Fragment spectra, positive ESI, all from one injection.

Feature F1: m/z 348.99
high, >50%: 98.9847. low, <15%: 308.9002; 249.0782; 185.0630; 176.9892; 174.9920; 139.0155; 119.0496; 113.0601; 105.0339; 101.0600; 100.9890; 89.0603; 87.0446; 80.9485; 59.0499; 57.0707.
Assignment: Small ions: 113.0601 C6H9O2+, 89.0603 C4H9O2+. Retention 724 s.

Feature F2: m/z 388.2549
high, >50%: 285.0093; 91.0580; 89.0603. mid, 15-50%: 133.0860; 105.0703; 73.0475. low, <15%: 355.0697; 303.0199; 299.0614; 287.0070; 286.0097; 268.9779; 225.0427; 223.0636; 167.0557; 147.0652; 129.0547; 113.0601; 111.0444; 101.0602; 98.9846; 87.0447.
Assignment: Small ions: 111.0444 C6H7O2+, 105.0703 C8H9+, 101.0602 C5H9O2+, 89.0603 C4H9O2+. Possible markers: 89.0603 (polyethylene glycol unit). Retention 720 s.

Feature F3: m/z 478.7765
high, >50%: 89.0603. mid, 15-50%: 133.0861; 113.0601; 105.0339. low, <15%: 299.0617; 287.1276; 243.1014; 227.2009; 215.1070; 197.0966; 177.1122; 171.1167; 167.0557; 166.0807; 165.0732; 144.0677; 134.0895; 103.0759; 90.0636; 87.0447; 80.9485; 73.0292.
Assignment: Small ions: 113.0601 C6H9O2+, 89.0603 C4H9O2+, 87.0447 C4H7O2+, 73.0292 C3H5O2+. Possible markers: 89.0603 (polyethylene glycol unit). Retention 721 s.

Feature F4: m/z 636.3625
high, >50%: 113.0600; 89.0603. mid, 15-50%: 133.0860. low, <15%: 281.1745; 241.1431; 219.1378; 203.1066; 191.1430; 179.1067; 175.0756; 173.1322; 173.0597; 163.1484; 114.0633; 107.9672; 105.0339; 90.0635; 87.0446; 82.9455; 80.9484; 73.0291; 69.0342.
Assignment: Small ions: 113.0600 C6H9O2+, 89.0603 C4H9O2+, 87.0446 C4H7O2+, 73.0291 C3H5O2+, 69.0342 C4H5O+. Possible markers: 89.0603 (polyethylene glycol unit). Retention 722 s.

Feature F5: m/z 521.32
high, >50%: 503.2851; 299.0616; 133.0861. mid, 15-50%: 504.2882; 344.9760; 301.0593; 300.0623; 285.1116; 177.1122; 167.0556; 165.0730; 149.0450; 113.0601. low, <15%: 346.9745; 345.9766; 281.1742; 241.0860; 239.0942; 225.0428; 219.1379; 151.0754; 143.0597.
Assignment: Small ions: 149.0450 C5H9O5+, 113.0601 C6H9O2+. Retention 720 s.

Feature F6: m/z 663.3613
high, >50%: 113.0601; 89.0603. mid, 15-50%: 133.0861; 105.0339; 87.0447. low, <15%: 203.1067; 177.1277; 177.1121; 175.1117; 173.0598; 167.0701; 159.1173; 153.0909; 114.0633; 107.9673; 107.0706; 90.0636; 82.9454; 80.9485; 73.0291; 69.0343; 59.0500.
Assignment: Small ions: 113.0601 C6H9O2+, 89.0603 C4H9O2+, 87.0447 C4H7O2+, 73.0291 C3H5O2+, 69.0343 C4H5O+. Possible markers: 89.0603 (polyethylene glycol unit). Retention 723 s.

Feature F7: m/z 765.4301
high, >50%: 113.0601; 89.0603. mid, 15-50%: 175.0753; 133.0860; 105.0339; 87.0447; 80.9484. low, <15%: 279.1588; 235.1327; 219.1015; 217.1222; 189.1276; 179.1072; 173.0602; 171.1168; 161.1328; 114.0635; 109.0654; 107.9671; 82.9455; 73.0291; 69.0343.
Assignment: Small ions: 113.0601 C6H9O2+, 89.0603 C4H9O2+, 87.0447 C4H7O2+, 73.0291 C3H5O2+, 69.0343 C4H5O+. Possible markers: 89.0603 (polyethylene glycol unit). Retention 722 s.

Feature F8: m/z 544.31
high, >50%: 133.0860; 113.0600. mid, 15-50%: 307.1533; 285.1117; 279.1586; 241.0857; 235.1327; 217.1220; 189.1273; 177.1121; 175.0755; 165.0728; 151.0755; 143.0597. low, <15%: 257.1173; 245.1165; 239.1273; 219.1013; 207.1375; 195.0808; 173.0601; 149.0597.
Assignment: Small ions: 113.0600 C6H9O2+. Retention 717 s.

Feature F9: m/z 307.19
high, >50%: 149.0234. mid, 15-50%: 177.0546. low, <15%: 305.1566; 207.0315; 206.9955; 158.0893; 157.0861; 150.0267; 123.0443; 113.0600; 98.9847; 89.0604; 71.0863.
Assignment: Small ions: 71.0863 C5H11+. Retention 726 s.

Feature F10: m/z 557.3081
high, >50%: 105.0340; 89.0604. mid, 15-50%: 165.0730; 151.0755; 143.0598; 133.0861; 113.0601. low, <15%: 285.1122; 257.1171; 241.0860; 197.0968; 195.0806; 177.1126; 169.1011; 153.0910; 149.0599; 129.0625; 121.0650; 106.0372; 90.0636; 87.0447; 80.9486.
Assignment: Small ions: 121.0650 C8H9O+, 113.0601 C6H9O2+, 89.0604 C4H9O2+, 87.0447 C4H7O2+. Possible markers: 89.0604 (polyethylene glycol unit). Retention 719 s.

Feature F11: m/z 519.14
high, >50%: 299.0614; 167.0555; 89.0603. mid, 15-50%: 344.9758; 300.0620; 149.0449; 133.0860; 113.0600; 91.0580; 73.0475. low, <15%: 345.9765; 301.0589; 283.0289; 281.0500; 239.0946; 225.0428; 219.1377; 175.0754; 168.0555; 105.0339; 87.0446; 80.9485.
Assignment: Reads as metal adduct ion. Confidence 0.79. Retention 724 s.

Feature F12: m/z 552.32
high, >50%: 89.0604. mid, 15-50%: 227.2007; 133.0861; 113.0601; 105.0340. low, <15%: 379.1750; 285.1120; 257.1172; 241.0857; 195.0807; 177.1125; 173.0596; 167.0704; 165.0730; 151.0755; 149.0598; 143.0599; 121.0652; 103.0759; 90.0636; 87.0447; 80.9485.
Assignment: Small ions: 113.0601 C6H9O2+, 103.0759 C5H11O2+, 89.0604 C4H9O2+, 87.0447 C4H7O2+. Possible markers: 89.0604 (polyethylene glycol unit). Retention 718 s.

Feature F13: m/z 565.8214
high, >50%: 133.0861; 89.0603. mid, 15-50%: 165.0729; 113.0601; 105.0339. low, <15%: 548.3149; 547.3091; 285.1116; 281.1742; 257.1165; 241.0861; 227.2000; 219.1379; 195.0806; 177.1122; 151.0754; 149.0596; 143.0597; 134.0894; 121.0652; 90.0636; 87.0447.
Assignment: Small ions: 113.0601 C6H9O2+, 89.0603 C4H9O2+, 87.0447 C4H7O2+. Possible markers: 89.0603 (polyethylene glycol unit). Retention 719 s.

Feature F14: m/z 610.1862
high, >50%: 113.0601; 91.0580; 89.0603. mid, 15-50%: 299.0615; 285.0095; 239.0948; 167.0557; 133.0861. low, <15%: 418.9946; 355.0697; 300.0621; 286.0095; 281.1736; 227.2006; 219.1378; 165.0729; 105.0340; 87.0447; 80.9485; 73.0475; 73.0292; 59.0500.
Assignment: Small ions: 113.0601 C6H9O2+, 89.0603 C4H9O2+, 87.0447 C4H7O2+, 73.0292 C3H5O2+. Possible markers: 89.0603 (polyethylene glycol unit). Retention 721 s.

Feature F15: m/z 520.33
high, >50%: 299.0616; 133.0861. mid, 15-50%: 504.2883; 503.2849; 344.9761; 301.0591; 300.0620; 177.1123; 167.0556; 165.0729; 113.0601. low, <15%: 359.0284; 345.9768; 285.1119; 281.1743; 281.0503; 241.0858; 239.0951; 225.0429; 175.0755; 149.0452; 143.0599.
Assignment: Reads as siloxane background ion. Confidence 0.95. Retention 720 s.

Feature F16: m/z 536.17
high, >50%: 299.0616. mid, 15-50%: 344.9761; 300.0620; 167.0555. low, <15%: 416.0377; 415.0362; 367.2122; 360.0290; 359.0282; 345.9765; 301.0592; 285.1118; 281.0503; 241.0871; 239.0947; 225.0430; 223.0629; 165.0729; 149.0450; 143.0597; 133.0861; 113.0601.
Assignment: Reads as siloxane background ion. Confidence 0.95. Retention 724 s.

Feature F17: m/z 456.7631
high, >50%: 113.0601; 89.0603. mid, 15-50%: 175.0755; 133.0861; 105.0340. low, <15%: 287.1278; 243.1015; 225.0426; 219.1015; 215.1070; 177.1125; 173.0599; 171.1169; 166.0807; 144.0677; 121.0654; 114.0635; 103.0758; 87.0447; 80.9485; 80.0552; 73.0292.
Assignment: Small ions: 171.1169 C13H15+, 113.0601 C6H9O2+, 103.0758 C5H11O2+, 89.0603 C4H9O2+, 87.0447 C4H7O2+, 73.0292 C3H5O2+. Possible markers: 89.0603 (polyethylene glycol unit). Retention 718 s.

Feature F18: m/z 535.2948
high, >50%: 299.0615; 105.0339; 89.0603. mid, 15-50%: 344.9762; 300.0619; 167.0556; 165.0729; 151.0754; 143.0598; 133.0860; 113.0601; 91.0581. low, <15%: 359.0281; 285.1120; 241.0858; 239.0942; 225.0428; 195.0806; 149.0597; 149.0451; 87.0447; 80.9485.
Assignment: Small ions: 149.0451 C5H9O5+, 113.0601 C6H9O2+, 89.0603 C4H9O2+, 87.0447 C4H7O2+. Possible markers: 89.0603 (polyethylene glycol unit). Retention 717 s.

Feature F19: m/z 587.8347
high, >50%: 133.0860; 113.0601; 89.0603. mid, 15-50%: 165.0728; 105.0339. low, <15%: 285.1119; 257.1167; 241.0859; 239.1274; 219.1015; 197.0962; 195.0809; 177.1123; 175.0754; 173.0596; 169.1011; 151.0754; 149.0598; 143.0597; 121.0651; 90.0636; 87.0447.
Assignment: Small ions: 113.0601 C6H9O2+, 89.0603 C4H9O2+, 87.0447 C4H7O2+. Possible markers: 89.0603 (polyethylene glycol unit). Retention 723 s.

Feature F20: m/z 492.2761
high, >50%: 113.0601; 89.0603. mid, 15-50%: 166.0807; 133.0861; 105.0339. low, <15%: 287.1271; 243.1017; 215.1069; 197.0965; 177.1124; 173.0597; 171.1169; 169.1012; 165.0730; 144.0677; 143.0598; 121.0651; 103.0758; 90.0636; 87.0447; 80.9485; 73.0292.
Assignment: Small ions: 113.0601 C6H9O2+, 89.0603 C4H9O2+, 87.0447 C4H7O2+, 73.0292 C3H5O2+. Possible markers: 89.0603 (polyethylene glycol unit). Retention 725 s.

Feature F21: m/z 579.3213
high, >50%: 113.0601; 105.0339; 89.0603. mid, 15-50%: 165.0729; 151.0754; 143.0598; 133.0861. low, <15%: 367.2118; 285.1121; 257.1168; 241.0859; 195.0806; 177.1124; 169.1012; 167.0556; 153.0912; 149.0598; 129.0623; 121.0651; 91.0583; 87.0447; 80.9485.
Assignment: Small ions: 113.0601 C6H9O2+, 89.0603 C4H9O2+, 87.0447 C4H7O2+. Possible markers: 89.0603 (polyethylene glycol unit). Retention 723 s.

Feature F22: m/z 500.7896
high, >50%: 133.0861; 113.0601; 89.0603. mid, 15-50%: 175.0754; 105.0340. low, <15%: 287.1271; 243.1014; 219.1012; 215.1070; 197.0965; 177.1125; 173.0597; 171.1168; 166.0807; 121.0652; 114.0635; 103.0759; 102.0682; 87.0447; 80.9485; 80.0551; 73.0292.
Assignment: Small ions: 113.0601 C6H9O2+, 103.0759 C5H11O2+, 89.0603 C4H9O2+, 87.0447 C4H7O2+, 73.0292 C3H5O2+. Possible markers: 89.0603 (polyethylene glycol unit). Retention 725 s.

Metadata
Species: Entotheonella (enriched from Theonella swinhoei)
MS platform: Q Exactive
Preparation in this study: Whole sponge extracts and extracts of Entotheonella-enriched cell fractions from differential centrifugation; UPLC-MS/MS or nanoLC-MS/MS on a Q Exactive.
Study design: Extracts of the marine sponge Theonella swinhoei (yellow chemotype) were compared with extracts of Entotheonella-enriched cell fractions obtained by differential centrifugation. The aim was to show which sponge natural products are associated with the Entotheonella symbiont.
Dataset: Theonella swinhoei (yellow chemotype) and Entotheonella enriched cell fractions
